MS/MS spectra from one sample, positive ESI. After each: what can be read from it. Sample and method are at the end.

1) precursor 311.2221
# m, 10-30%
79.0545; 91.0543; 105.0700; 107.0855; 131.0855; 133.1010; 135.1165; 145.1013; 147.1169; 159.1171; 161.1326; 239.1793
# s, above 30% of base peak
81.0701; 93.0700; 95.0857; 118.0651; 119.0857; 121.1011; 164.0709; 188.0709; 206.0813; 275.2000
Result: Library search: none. No confident formula. Precursor loses 2 H2O to 275.2000. Low-mass fragments fit 161.1326 C12H17+, 147.1169 C11H15+, 135.1165 C10H15+, 133.1010 C10H13+, 121.1011 C9H13+, 119.0857 C9H11+, 118.0651 C8H8N+, 107.0855 C8H11+, 105.0700 C8H9+, 95.0857 C7H11+, 93.0700 C7H9+, 91.0543 C7H7+, 81.0701 C6H9+, 79.0545 C6H7+. Possible markers: 91.0543 (benzyl or tropylium). Elutes at 3.2 min.

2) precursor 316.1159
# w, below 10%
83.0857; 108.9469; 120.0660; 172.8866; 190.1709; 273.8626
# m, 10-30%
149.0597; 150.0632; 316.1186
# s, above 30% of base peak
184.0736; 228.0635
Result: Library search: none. Tentative formulas, best first: C10H23NO8P+, score 0.47; C15H19NNaO5+, score 0.09. Precursor loses C5H8O4 to 184.0736. Elutes at 3.2 min.

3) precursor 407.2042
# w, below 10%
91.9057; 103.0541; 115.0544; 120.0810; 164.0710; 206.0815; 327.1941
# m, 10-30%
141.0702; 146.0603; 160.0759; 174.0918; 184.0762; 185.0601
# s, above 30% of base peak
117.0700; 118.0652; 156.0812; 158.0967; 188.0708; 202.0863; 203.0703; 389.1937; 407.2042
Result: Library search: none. No confident formula. Precursor loses H2O to 389.1937. Low-mass fragments fit 158.0967 C11H12N+, 156.0812 C11H10N+, 141.0702 C11H9+, 120.0810 C8H10N+, 118.0652 C8H8N+, 117.0700 C9H9+, 115.0544 C9H7+, 103.0541 C8H7+. Elutes at 3.4 min.

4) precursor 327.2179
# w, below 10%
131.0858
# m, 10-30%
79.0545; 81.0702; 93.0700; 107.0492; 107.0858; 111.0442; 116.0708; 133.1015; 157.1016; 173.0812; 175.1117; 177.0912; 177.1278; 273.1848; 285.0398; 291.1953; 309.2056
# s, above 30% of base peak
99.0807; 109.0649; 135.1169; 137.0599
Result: Likely formula C18H30O5 ([M+H]+, ion C18H31O5+). (p = 0.75). Elutes at 3.8 min.
Peak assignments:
  79.0545: C6H7+
  81.0702: C6H9+
  93.0700: C7H9+
  99.0807: C6H11O+
  107.0492: C7H7O+
  107.0858: C8H11+
  109.0649: C7H9O+
  111.0442: C6H7O2+
  131.0858: C10H11+
  133.1015: C10H13+
  135.1169: C10H15+
  137.0599: C8H9O2+
  157.1016: C12H13+
  173.0812: C8H13O4+
  175.1117: C12H15O+
  177.0912: C11H13O2+
  177.1278: C12H17O+
  273.1848: C18H25O2+ (loss of 3 H2O)
  291.1953: C18H27O3+ (loss of 2 H2O)
  309.2056: C18H29O4+ (loss of H2O)

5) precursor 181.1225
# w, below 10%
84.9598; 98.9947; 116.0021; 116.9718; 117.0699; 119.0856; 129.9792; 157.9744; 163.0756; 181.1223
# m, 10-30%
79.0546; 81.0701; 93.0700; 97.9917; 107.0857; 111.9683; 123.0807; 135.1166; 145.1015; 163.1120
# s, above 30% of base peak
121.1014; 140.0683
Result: Likely formula C11H16O2 ([M+H]+, ion C11H17O2+). (p = 0.83). Elutes at 4.5 min.
Peak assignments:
  79.0546: C6H7+
  81.0701: C6H9+
  93.0700: C7H9+ (loss of C4H8O2)
  107.0857: C8H11+ (loss of C3H6O2)
  117.0699: C9H9+ (loss of C2H8O2)
  119.0856: C9H11+ (loss of C2H6O2)
  121.1014: C9H13+ (loss of C2H4O2)
  123.0807: C8H11O+ (loss of C3H6O)
  135.1166: C10H15+ (loss of CH2O2)
  145.1015: C11H13+ (loss of 2 H2O)
  163.1120: C11H15O+ (loss of H2O)
  181.1223: C11H17O2+ precursor

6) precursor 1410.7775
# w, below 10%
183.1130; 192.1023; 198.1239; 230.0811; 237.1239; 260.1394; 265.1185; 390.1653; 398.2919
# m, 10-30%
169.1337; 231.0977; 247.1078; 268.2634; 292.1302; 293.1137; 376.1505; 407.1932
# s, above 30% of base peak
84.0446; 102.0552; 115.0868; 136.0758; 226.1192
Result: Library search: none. No confident formula. Low-mass fragments fit 136.0758 C8H10NO+, 115.0868 C5H11N2O+, 102.0552 C4H8NO2+, 84.0446 C4H6NO+. Possible markers: 136.0758 (tyrosine immonium), 84.0446 (glutamate or glutamine fragment). Elutes at 4.8 min.

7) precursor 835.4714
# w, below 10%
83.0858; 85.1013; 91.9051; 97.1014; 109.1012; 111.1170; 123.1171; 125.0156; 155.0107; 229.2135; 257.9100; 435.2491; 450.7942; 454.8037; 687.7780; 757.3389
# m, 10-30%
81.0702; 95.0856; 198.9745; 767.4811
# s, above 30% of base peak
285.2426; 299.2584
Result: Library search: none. No confident formula. Low-mass fragments fit 123.1171 C9H15+, 109.1012 C8H13+, 97.1014 C7H13+, 95.0856 C7H11+, 85.1013 C6H13+, 83.0858 C6H11+, 81.0702 C6H9+. Elutes at 5.4 min.

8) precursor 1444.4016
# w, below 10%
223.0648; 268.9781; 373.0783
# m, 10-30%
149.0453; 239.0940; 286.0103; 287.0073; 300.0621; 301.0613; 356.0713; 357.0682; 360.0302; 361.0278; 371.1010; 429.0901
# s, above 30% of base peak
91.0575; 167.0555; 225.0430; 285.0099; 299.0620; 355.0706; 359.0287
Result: Likely siloxane background ion. (p = 0.95). Elutes at 6.0 min.

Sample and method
Organism: Bacillus subtilis
MS platform: Q Exactive
Dataset: Bacillus-Fungus interaction IV
